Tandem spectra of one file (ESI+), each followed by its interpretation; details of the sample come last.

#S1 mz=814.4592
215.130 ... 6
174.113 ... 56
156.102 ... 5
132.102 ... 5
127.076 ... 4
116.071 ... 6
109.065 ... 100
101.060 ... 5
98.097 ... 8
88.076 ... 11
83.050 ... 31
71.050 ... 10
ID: Likely formula C41H67NO15 ([M+H]+, ion C41H68NO15+). Likely class: Carboxylic acids and derivatives. tR 6.0 min.
Peak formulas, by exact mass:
  174.113 C8H16NO3+
  156.102 C8H14NO2+
  132.102 C6H14NO2+
  127.076 C7H11O2+
  116.071 C5H10NO2+
  109.065 C7H9O+
  101.060 C5H9O2+
  98.097 C6H12N+
  88.076 C4H10NO+
  83.050 C5H7O+
  71.050 C4H7O+
Structure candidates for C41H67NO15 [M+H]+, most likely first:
  Leucomycin V, 3-acetate 4B-butanoate, CCCC(=O)OC1C(C)OC(OC2C(C)OC(OC3C(CC=O)CC(C)C(O)C=CC=CCC(C)OC(=O)CC(OC(C)=O)C3OC)C(O)C2N(C)C)CC1(C)O: 19%
  midecamycin, CCC(=O)OC1CC(=O)OC(C)CC=CC=CC(O)C(C)CC(CC=O)C(OC2OC(C)C(OC3CC(C)(O)C(OC(=O)CC)C(C)O3)C(N(C)C)C2O)C1OC: 13%
  CCCC(=O)OC1C(C)OC(OC2C(C)OC(OC3C(CC=O)CC(C)C(OC(C)=O)C=CC=CCC(C)OC(=O)CC(O)C3OC)C(O)C2N(C)C)CC1(C)O: 7%
  COC1C(OC(C)=O)CC(=O)OC(C)CC=CC=CC(O)C(C)CC(CC=O)C1OC1OC(C)C(OC2CC(C)(O)C(OC(=O)C(C)C)C(C)O2)C(N(C)C)C1O (in silico): 7%
  CCCC(=O)OC1(C)CC(OC2C(C)OC(OC3C(CC=O)CC(C)C(O)C=CC=CCC(C)OC(=O)CC(OC(C)=O)C3OC)C(O)C2N(C)C)OC(C)C1O: 6%
  none of these: 48%

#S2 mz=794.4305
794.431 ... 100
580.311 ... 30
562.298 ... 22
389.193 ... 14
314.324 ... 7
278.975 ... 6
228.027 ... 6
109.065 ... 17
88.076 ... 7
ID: Tentatively Leucomycin A5, CCCC(=O)OC1C(C)OC(OC2C(C)OC(OC3C(CC=O)CC(C)C(O)C=CC=CCC(C)OC(=O)CC(O)C3OC)C(O)C2N(C)C)CC1(C)O or a related isomer (C39H65NO14, [M+Na]+). Likely class: Organooxygen compounds. tR 6.0 min.
Peak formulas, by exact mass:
  794.431 C39H65NNaO14+ precursor
  580.311 C28H47NNaO10+
  389.193 C20H30NaO6+
  228.027 C10H7NNaO4+
  109.065 C7H9O+
  88.076 C4H10NO+
Structure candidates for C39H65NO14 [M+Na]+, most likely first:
  Leucomycin A5, CCCC(=O)OC1C(C)OC(OC2C(C)OC(OC3C(CC=O)CC(C)C(O)C=CC=CCC(C)OC(=O)CC(O)C3OC)C(O)C2N(C)C)CC1(C)O: 42%
  COC1C(O)CC(=O)OC(C)CC=CC=CC(O)C(C)CC(CC=O)C1OC1OC(C)C(OC2CC(C)(O)C(OC(=O)C(C)C)C(C)O2)C(N(C)C)C1O (in silico): 5%
  CCC(=O)OC1C(C)OC(OC2C(C)OC(OC3C(CC=O)CC(C)C(O)C=CC=CCC(C)OC(=O)CC(O)C3OC)C(O)C2N(C)C)CC1(C)OC: 5%
  none of these: 48%

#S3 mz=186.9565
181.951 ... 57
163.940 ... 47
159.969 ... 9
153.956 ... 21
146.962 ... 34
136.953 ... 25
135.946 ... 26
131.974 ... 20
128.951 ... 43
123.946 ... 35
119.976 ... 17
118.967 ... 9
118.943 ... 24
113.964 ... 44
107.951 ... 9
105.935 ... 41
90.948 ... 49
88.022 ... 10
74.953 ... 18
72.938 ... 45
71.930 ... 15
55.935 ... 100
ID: Reads as inorganic or metal-containing ion. tR 6.0 min.

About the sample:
Mass spectrometer: Q Exactive HF
Preparation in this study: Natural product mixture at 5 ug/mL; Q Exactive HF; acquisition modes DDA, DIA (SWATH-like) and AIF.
Sample: dose: 5 ug/mL; run type: standard; method: data-dependent acquisition (DDA), Q Exactive HF; material: mixture of natural product standards
Study: DDA, DIA and AIF comparison of a mixture of Natural Products.
MassIVE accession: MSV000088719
